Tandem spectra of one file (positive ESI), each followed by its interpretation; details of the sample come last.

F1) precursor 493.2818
major, > 50 % at m/z 112.1123 [C7H14N+], 155.1182 [C8H15N2O+], 493.2817 [C28H37N4O4+ precursor].
moderate, 10–50 % at m/z 70.0656 [C4H8N+], 84.0810 [C5H10N+], 98.0966 [C6H12N+], 100.0759 [C5H10NO+], 113.1154, 129.1388 [C7H17N2+], 198.1601 [C10H20N3O+], 212.1759 [C11H22N3O+], 229.2027 [C11H25N4O+], 240.1709 [C12H22N3O2+], 251.0708 [C16H11O3+], 265.0862 [C17H13O3+], 464.2547 [C27H34N3O4+].
minor, ≤ 10 % at m/z 58.0657 [C3H8N+], 72.0812 [C4H10N+], 113.0712 [C5H9N2O+], 129.9572, 171.1494 [C9H19N2O+], 251.1069 [C17H15O2+], 278.0035, 348.1607 [C22H22NO3+], 363.0889, 393.8512, 438.4937, 476.2540 [C28H34N3O4+].
Interpretation: [M+H]+ of C28H36N4O4; a weak lead is O=C1C2c3cc(ccc3OC2c2ccc(O)cc2)C2CC(O)=NCCCN1CCCCNCCCN2 or something close to it. Likely class: 2-arylbenzofuran flavonoids. (p = 0.52). Eluted at 94 s.
Candidates for C28H36N4O4 [M+H]+, with the chance of each: O=C1C2c3cc(ccc3OC2c2ccc(O)cc2)C2CC(O)=NCCCN1CCCCNCCCN2: 0.36; O=C1CC2NCCCNCCCCN(CCCN1)C(=O)C1c3c(cccc32)OC1c1ccc(O)cc1: 0.12; O=C1CC2NCCCNCCCCN(CCCN1)C(=O)C=Cc1ccc(O)c(c1)Oc1ccc2cc1: 0.09; O=C1CC2NCCCCNCCCN(CCCN1)C(=O)C1c3cc2ccc3OC1c1ccc(O)cc1: 0.06; none of these: 0.37

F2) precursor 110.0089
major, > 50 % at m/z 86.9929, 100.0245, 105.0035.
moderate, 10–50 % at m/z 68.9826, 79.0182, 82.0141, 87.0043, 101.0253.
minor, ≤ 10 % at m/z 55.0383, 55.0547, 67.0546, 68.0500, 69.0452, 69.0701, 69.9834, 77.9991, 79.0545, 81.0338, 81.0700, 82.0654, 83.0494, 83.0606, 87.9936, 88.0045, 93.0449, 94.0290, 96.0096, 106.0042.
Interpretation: Likely magnesium adduct ion: MgC3H4NO2+. (p = 0.96). Eluted at 95 s.

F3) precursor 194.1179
major, > 50 % at m/z 135.0443 [C8H7O2+], 194.1178 [C11H16NO2+ precursor].
moderate, 10–50 % at m/z 58.0657 [C3H8N+].
minor, ≤ 10 % at m/z 55.9068, 68.0651, 73.0288 [C3H5O2+], 89.0599, 91.0547, 106.0371, 108.0443 [C6H6NO+], 126.9722, 131.9511, 133.0863, 136.0397 [C7H6NO2+], 136.0473, 137.0601 [C8H9O2+], 141.9708, 149.0599 [C9H9O2+], 149.9616, 153.0548, 153.1038, 170.9729, 172.9772, 177.0549, 178.0503.
Interpretation: Tentative composition C11H16NO2+. (p = 0.66). Eluted at 95 s.
Candidates for C11H16NO2 [M]+, with the chance of each: (3-carboxyphenyl)methyl-trimethylazanium, C[N+](C)(C)Cc1cccc(C(=O)O)c1: 0.37; (4-carboxyphenyl)methyl-trimethylazanium, C[N+](C)(C)Cc1ccc(C(=O)O)cc1: 0.05; none of these: 0.58

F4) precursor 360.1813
major, > 50 % at m/z 163.0756 [C10H11O2+].
moderate, 10–50 % at m/z 105.0337 [C7H5O+], 164.0790.
minor, ≤ 10 % at m/z 84.0810, 116.0707, 230.0426.
Interpretation: [M+NH4]+ of C20H22O5; best candidate, uncertain: Di(propylene glycol) dibenzoate, CC(COCC(C)OC(=O)c1ccccc1)OC(=O)c1ccccc1. Likely class: Benzene and substituted derivatives. (p = 0.62). Eluted at 96 s.
Candidates for C20H22O5 [M+NH4]+, with the chance of each: Di(propylene glycol) dibenzoate, CC(COCC(C)OC(=O)c1ccccc1)OC(=O)c1ccccc1: 0.62; 2-(2-benzoyloxypropoxy)propyl benzoate, CC(COC(=O)c1ccccc1)OCC(C)OC(=O)c1ccccc1: 0.14; 2-(1-benzoyloxypropan-2-yloxy)propyl benzoate, CC(COC(=O)c1ccccc1)OC(C)COC(=O)c1ccccc1: 0.06; 3-(3-benzoyloxypropoxy)propyl benzoate, O=C(OCCCOCCCOC(=O)c1ccccc1)c1ccccc1: 0.04; none of these: 0.14

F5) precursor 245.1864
major, > 50 % at m/z 86.0967 [C5H12N+].
moderate, 10–50 % at m/z 85.0287 [C4H5O2+], 156.0811.
minor, ≤ 10 % at m/z 60.0813, 69.0703 [C5H9+], 70.0266, 87.1000, 95.0857, 98.9845, 100.0540, 100.0759, 108.0299, 132.1022, 134.0604, 144.1022, 145.1010, 174.0912, 187.0969, 188.0707, 199.1792, 207.1877, 229.0980, 230.0814, 245.1868 [C12H25N2O3+ precursor].
Interpretation: [M+H]+ of C12H24N2O3; a weak lead is Leucylleucine, CC(C)CC(N)C(=O)NC(CC(C)C)C(=O)O or something close to it. Likely class: Carboxylic acids and derivatives. (p = 0.53). Eluted at 98 s.
Candidates for C12H24N2O3 [M+H]+, with the chance of each: Leucylleucine, CC(C)CC(N)C(=O)NC(CC(C)C)C(=O)O: 0.53; H-Leu-Ile-OH, CCC(C)C(NC(=O)C(N)CC(C)C)C(=O)O: 0.05; H-Ile-Leu-OH, CCC(C)C(N)C(=O)NC(CC(C)C)C(=O)O: 0.04; Isoleucylisoleucine, CCC(C)C(N)C(=O)NC(C(=O)O)C(C)CC: 0.03; none of these: 0.35

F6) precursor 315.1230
major, > 50 % at m/z 149.0600 [C9H9O2+].
moderate, 10–50 % at m/z 105.0337 [C7H5O+ benzoyl], 150.0634.
minor, ≤ 10 % at m/z 70.0655, 85.0287, 86.0967, 102.0916, 116.0707, 185.0558.
Interpretation: [M+H]+ of C18H18O5, probably Diethylene glycol dibenzoate, O=C(OCCOCCOC(=O)c1ccccc1)c1ccccc1. A better scan would help confirm this. (p = 0.74). Eluted at 99 s.
Candidates for C18H18O5 [M+H]+, with the chance of each: Diethylene glycol dibenzoate, O=C(OCCOCCOC(=O)c1ccccc1)c1ccccc1: 0.74; none of these: 0.26

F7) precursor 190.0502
major, > 50 % at m/z 162.0552 [C9H8NO2+].
moderate, 10–50 % at m/z 146.0603 [C9H8NO+], 163.0585.
minor, ≤ 10 % at m/z 59.0497, 67.0547, 71.0495, 72.0812, 87.0442, 109.1014, 127.0757, 137.0601, 137.0964, 144.1023, 148.0400, 155.1069, 173.0813, 174.0913, 190.0501 [C10H8NO3+ precursor].
Interpretation: [M+H]+ of C10H7NO3; a weak lead is Kynurenic acid, O=C(O)c1cc(=O)c2ccccc2[nH]1 or something close to it. (p = 0.54). Eluted at 100 s.
Candidates for C10H7NO3 [M+H]+, with the chance of each: Kynurenic acid, O=C(O)c1cc(=O)c2ccccc2[nH]1: 0.37; none of these: 0.63

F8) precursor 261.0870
major, > 50 % at m/z 188.0709 [C11H10NO2+].
moderate, 10–50 % at m/z 145.0763 [C9H9N2+], 170.0603 [C11H8NO+], 189.0744.
minor, ≤ 10 % at m/z 57.9991, 70.0291, 70.0655 [C4H8N+], 74.0241 [C2H4NO2+], 75.9369, 86.0966, 102.0552 [C4H8NO2+], 107.0491, 118.9166, 120.0809 [C8H10N+], 121.0653 [C8H9O+], 125.9482, 136.0759 [C8H10NO+], 141.0662 [C6H9N2O2+], 142.0655 [C10H8N+], 152.0708 [C8H10NO2+], 169.0861, 171.0636, 183.0653 [C9H11O4+], 193.8905, 199.8258, 217.0972 [C12H13N2O2+], 225.0758, 232.1082.
Interpretation: [M+H]+ of C13H12N2O4; best candidate, uncertain: O=C(O)C1Cc2c([nH]c3ccccc23)C(C(=O)O)N1. (p = 0.69). Eluted at 100 s.
Candidates for C13H12N2O4 [M+H]+, with the chance of each: O=C(O)C1Cc2c([nH]c3ccccc23)C(C(=O)O)N1: 0.69; none of these: 0.31

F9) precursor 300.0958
major, > 50 % at m/z 300.0961 [C13H15N3NaO4+ precursor].
moderate, 10–50 % at m/z 70.0656 [C4H8N+], 86.0966 [C5H12N+], 89.0599 [C4H9O2+], 116.0708 [C5H10NO2+], 163.0755 [C10H11O2+].
minor, ≤ 10 % at m/z 56.9993, 71.0229, 81.0702 [C6H9+], 84.0810 [C5H10N+], 86.9940, 93.0699 [C7H9+], 107.0854 [C8H11+], 121.0649 [C8H9O+], 144.0329, 158.1175, 163.0933, 171.9500, 245.2475, 268.9197.
Interpretation: Likely formula C13H15N3O4 ([M+Na]+, ion C13H15N3NaO4+). Another ion of the same compound would help confirm this. (p = 0.81). Eluted at 101 s.

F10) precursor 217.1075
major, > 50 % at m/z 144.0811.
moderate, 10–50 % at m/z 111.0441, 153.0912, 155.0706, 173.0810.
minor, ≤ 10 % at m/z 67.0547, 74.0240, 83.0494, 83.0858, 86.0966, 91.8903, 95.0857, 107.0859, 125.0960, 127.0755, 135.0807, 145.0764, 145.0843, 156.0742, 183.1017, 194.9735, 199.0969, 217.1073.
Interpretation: Ion formula C10H17O5+; adduct and structure open. A better scan would help confirm this. Some main peaks are unassigned, so the spectrum may be mixed. Eluted at 102 s.

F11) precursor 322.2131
major, > 50 % at m/z 322.2131 [C17H28N3O3+ precursor].
moderate, 10–50 % at m/z 144.0811 [C10H10N+], 151.1232 [C9H15N2+], 173.1076 [C11H13N2+], 260.1034, 278.1140, 278.2231 [C16H28N3O+].
minor, ≤ 10 % at m/z 84.0810 [C5H10N+], 86.0966 [C5H12N+], 130.0863, 145.0843, 152.1265, 162.0550, 174.0765, 185.1075, 206.1177, 234.1969 [C14H24N3+], 235.1812 [C14H23N2O+], 261.1066, 276.1238, 276.2077 [C16H26N3O+], 279.1182, 279.2267, 280.2022 [C15H26N3O2+], 281.2053, 288.1232, 304.2020 [C17H26N3O2+], 305.1507.
Interpretation: Tentative composition C17H28N3O3+. A better scan would help confirm this. (p = 0.76). Eluted at 103 s.
Candidates for C17H27N3O3 [M+H]+, with the chance of each: CC(=O)NC(CCCCNCCCCc1cccnc1)C(=O)O (in silico): 0.12; none of these: 0.88

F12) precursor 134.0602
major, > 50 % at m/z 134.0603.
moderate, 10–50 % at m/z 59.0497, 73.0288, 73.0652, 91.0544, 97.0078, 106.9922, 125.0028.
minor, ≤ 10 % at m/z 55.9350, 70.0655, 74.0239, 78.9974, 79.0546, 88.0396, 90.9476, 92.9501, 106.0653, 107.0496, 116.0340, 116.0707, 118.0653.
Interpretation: Tentative composition C8H8NO+. Eluted at 103 s.

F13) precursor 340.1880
major, > 50 % at m/z 147.0556 [C8H7N2O+].
moderate, 10–50 % at m/z 60.0563, 119.0606 [C7H7N2+], 121.0763 [C7H9N2+], 227.0642, 322.1766 [C16H24N3O4+], 340.1872 [C16H26N3O5+ precursor].
minor, ≤ 10 % at m/z 70.0656 [C4H8N+], 84.0810 [C5H10N+], 86.0968 [C5H12N+], 88.9712, 99.0074 [C4H3O3+], 110.0715 [C5H8N3+], 114.0916 [C6H12NO+], 116.0711 [C5H10NO2+], 126.0553 [C6H8NO2+], 130.0655 [C9H8N+], 131.0686, 144.0814 [C10H10N+], 148.0588, 150.9223, 181.8010, 182.0929 [C8H12N3O2+], 192.1021 [C11H14NO2+], 277.1543 [C15H21N2O3+], 278.1497 [C14H20N3O3+], 297.1451 [C14H21N2O5+], 323.1789.
Interpretation: Likely formula C16H25N3O5 ([M+H]+, ion C16H26N3O5+). A better scan would help confirm this. (p = 0.78). Eluted at 104 s.

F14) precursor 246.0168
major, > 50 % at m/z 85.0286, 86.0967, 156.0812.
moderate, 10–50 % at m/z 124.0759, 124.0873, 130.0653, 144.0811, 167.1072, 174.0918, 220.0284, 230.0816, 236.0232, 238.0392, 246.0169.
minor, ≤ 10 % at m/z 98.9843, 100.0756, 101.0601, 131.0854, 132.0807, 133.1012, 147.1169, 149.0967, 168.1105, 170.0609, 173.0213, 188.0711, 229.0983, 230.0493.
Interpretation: Tentative composition C10H9KNO4+. Another ion of the same compound would help confirm this. Some main peaks are unassigned, so the spectrum may be mixed. Eluted at 105 s.

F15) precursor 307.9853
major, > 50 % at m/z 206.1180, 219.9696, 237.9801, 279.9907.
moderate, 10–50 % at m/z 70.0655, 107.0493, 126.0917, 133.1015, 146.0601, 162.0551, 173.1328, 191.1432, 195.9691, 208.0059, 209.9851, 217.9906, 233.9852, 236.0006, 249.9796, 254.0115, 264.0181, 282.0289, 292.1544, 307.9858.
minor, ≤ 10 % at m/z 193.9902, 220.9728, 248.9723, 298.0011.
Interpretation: Reads as metal adduct ion. (p = 0.52). Eluted at 106 s.

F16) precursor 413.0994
major, > 50 % at m/z 162.0553 [C9H8NO2+], 321.0875 [C18H13N2O4+].
moderate, 10–50 % at m/z 190.0501 [C10H8NO3+], 208.0608 [C10H10NO4+], 322.0908, 349.0822 [C19H13N2O5+], 367.0934 [C19H15N2O6+].
minor, ≤ 10 % at m/z 70.0655 [C4H8N+], 116.0708, 153.0551, 160.0395 [C9H6NO2+], 161.0475, 163.0586, 188.0709, 195.0656, 205.0971, 206.0796, 207.1105, 219.0804 [C16H11O+], 230.0427, 303.0767 [C18H11N2O3+], 307.0718, 316.1298, 368.0965, 396.0919.
Interpretation: Tentative composition C20H17N2O8+. (p = 0.65). Eluted at 108 s.

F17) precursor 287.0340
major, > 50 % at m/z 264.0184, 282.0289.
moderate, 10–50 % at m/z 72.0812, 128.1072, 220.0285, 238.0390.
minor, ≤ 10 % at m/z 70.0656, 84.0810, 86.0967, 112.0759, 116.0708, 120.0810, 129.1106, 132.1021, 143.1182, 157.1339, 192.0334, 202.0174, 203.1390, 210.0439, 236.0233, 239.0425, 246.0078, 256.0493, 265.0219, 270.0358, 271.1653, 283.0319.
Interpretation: Small ions: 86.0967 C5H12N+, 84.0810 C5H10N+, 72.0812 C4H10N+, 70.0656 C4H8N+. No formula scored well. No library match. Eluted at 111 s.

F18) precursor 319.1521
major, > 50 % at m/z 277.1300 [C13H17N4O3+], 302.1253 [C14H16N5O3+], 319.1518 [C14H19N6O3+ precursor].
moderate, 10–50 % at m/z 114.0916 [C6H12NO+], 231.0768 [C12H11N2O3+], 245.0926, 259.1194 [C13H15N4O2+], 278.1335.
minor, ≤ 10 % at m/z 60.0561, 70.0657 [C4H8N+], 86.0967 [C5H12N+], 111.0553, 130.0654, 132.0447, 146.0603, 160.0973 [C7H14NO3+], 173.1286, 175.0869, 187.0868, 188.0708, 189.1232, 203.0817 [C11H11N2O2+], 233.1404 [C12H17N4O+], 260.1224, 273.1812, 284.1147 [C14H14N5O2+], 301.1410, 303.1297.
Interpretation: Tentative composition C14H19N6O3+. (p = 0.77). Eluted at 112 s.

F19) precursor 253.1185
major, > 50 % at m/z 162.0552 [C9H8NO2+].
moderate, 10–50 % at m/z 163.0585, 190.0501 [C10H8NO3+], 208.0608 [C10H10NO4+].
minor, ≤ 10 % at m/z 152.0708, 191.0535, 209.0643.
Interpretation: Likely formula C12H13NO4 ([M+NH4]+, ion C12H17N2O4+). (p = 0.85). Eluted at 113 s.

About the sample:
Source: Mus musculus
MS platform: Q Exactive
Sample: material: feces; method: C18 positive mode DDA Q Exactive
Dataset: Maternal Infant Mouse Antibiotics
Tags: antibiotics, milk
